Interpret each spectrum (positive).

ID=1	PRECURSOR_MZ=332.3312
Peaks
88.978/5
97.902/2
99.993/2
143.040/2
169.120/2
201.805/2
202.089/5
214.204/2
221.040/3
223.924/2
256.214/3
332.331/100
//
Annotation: The ion is C23H42N+. A better scan would help confirm this. Observed at 194 s. CE 23.

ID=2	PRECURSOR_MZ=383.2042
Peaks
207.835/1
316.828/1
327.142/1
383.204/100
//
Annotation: [M+Na]+ of C18H32O7, probably Tributyl citrate, CCCCOC(=O)CC(O)(CC(=O)OCCCC)C(=O)OCCCC. Observed at 195 s. CE 23.
Fragment ions: 327.142: C14H24NaO7+ (C4H8 lost) | 383.204: C18H32NaO7+ (precursor)
Chance of each structure for C18H32O7 [M+Na]+: Tributyl citrate, CCCCOC(=O)CC(O)(CC(=O)OCCCC)C(=O)OCCCC, p=90% | something else, p=10%

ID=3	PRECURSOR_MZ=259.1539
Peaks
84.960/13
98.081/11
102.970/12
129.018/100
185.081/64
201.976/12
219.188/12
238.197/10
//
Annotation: C13H23O5+; most likely C13H22O5 as [M+H]+. No structure assigned. A better scan would help confirm this. Observed at 195 s. CE 23.
Fragment ions: 129.018: C5H5O4+ | 185.081: C9H13O4+ (C4H10O lost)
Chance of each structure for C13H22O5 [M+H]+: dibutyl 3-oxopentanedioate, CCCCOC(=O)CC(=O)CC(=O)OCCCC, p=7% | dibutyl 2-acetylpropanedioate, CCCCOC(=O)C(C(C)=O)C(=O)OCCCC, p=4% | something else, p=89%

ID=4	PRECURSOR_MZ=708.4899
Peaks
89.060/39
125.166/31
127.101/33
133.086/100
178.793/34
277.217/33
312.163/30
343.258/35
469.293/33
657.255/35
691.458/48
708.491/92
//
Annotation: The ion is C36H70NO12+. A better scan would help confirm this. Observed at 195 s. CE 23.

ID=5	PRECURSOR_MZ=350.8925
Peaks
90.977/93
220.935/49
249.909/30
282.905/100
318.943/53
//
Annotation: Reads as inorganic or metal-containing ion. Observed at 195 s. CE 23.

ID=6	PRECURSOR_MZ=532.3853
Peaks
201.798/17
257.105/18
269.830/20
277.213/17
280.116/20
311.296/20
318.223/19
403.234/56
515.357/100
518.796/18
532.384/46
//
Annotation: The ion is C28H54NO8+. A better scan would help confirm this. Observed at 196 s. CE 23.

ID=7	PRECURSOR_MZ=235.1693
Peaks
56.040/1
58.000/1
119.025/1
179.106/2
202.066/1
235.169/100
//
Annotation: The ion is C15H23O2+. Observed at 197 s. CE 23.

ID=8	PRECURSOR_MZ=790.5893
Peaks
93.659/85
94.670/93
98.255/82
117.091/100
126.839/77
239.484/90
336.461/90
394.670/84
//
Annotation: Tentative composition C39H84NO14+. A better scan would help confirm this. Much of the strong signal is not assigned to this ion. Observed at 197 s. CE 23.

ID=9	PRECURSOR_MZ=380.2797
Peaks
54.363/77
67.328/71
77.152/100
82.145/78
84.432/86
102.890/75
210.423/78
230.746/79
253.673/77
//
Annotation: Tentative composition C22H38NO4+. A better scan would help confirm this. Much of the strong signal is not assigned to this ion. Observed at 197 s. CE 23.

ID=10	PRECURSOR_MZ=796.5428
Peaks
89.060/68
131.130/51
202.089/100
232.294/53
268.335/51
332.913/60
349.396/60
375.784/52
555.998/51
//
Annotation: Tentative composition C40H78NO14+. A better scan would help confirm this. Much of the strong signal is not assigned to this ion. Observed at 198 s. CE 23.

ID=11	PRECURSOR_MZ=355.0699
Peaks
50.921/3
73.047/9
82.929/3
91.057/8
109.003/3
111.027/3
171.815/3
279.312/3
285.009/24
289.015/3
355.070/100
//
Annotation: Reads as siloxane background ion. Observed at 199 s. CE 23.

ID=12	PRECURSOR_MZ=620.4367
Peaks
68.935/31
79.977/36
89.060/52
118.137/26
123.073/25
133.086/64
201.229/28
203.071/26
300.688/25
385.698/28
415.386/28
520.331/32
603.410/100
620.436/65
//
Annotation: Tentative composition C32H62NO10+. A better scan would help confirm this. Observed at 200 s. CE 23.

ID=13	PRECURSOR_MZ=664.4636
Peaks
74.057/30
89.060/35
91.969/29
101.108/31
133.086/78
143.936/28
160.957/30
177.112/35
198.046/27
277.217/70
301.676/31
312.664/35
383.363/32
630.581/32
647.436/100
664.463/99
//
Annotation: C34H66NO11+; most likely C34H62O11 as [M+NH4]+. No structure assigned. A better scan would help confirm this. Observed at 201 s. CE 23.
Fragment ions: 89.060: C4H9O2+ | 133.086: C6H13O3+ | 177.112: C8H17O4+ | 277.217: C18H29O2+ | 647.436: C34H63O11+ (NH3 lost) | 664.463: C34H66NO11+ (precursor)
Chance of each structure for C34H62O11 [M+NH4]+: Oxtoxynol-10, CC(C)(C)CC(C)(C)c1ccc(OCCOCCOCCOCCOCCOCCOCCOCCOCCOCCO)cc1, p=40% | CCCCCC(C)(C)c1ccc(OCCOCCOCCOCCOCCOCCOCCOCCOCCOCCO)cc1, p=3% | something else, p=57%

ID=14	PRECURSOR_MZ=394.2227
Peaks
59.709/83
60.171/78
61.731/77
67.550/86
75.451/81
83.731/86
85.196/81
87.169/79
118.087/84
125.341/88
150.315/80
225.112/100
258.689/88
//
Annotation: Tentative composition C21H32NO6+. Another ion of the same compound would help confirm this. Much of the strong signal is not assigned to this ion. Observed at 202 s. CE 23.

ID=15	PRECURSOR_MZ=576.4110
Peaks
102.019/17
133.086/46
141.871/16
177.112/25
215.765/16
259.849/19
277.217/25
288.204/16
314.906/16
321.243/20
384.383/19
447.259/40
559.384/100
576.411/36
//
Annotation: [M+NH4]+ of C30H54O9; best candidate, uncertain: Anapoe-X-114, CC(C)(C)CC(C)(C)c1ccc(OCCOCCOCCOCCOCCOCCOCCOCCO)cc1. Observed at 202 s. CE 23.
Fragment ions: 133.086: C6H13O3+ | 177.112: C8H17O4+ | 277.217: C18H29O2+ | 384.383: C24H50NO2+ | 447.259: C22H39O9+ | 559.384: C30H55O9+ (NH3 lost) | 576.411: C30H58NO9+ (precursor)
Chance of each structure for C30H54O9 [M+NH4]+: Anapoe-X-114, CC(C)(C)CC(C)(C)c1ccc(OCCOCCOCCOCCOCCOCCOCCOCCO)cc1, p=68% | CCCCCCCCc1ccc(OCCOCCOCCOCCOCCOCCOCCOCCO)cc1, p=5% | something else, p=27%

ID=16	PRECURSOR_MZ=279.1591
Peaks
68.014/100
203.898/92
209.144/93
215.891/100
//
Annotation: Tentative composition C16H23O4+. A better scan would help confirm this. The spectrum may be mixed. Observed at 203 s. CE 23.

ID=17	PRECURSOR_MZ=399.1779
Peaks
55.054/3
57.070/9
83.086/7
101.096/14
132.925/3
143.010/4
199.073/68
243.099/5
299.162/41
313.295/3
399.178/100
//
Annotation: Tentative composition C21H28NaO6+. A better scan would help confirm this. The spectrum may be mixed. Observed at 204 s. CE 23.
Fragment ions: 55.054: C4H7+ | 57.070: C4H9+ | 83.086: C6H11+ | 101.096: C6H13O+ | 143.010: C7H4NaO2+ | 199.073: C11H12NaO2+ | 243.099: C13H16NaO3+ | 299.162: C17H24NaO3+ | 399.178: C21H28NaO6+ (precursor)

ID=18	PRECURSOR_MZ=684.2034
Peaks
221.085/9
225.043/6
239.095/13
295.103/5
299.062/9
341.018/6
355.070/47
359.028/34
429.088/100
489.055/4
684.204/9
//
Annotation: Reads as siloxane background ion. Observed at 204 s. CE 23.

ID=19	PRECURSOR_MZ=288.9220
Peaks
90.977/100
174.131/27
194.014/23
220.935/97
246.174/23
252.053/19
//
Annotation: Reads as inorganic or metal-containing ion. A better scan would help confirm this. Observed at 205 s. CE 23.

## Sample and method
Species: Homo sapiens
MS platform: Thermo Orbitrap Exploris 240
Strain: HFF-hTERT fibroblasts
Treatment: mock infection
Time: 72 hours post infection
Material: cultured fibroblast cells
Sample: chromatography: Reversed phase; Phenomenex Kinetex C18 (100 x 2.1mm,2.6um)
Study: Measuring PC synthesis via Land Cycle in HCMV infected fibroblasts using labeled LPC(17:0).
